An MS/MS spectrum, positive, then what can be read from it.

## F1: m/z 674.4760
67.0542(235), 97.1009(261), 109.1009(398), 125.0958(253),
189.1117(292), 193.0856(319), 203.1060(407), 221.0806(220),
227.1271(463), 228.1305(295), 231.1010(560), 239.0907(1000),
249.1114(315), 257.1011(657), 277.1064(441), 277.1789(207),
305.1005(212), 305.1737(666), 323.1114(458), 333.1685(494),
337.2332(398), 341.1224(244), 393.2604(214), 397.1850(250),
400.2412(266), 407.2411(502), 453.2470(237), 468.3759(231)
Fragments with one fitting formula: 125.0958 C8H13O+, 109.1009 C8H13+, 97.1009 C7H13+, 67.0542 C5H7+. Eluted at 573 s.

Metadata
Acquired on: Q Exactive
Study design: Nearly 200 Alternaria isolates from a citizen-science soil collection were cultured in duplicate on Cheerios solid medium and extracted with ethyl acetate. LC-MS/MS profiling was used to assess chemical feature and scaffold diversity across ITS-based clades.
Run type: blank
Method: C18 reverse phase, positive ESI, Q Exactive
Study: Chemical and Genetic Fungal Diversity
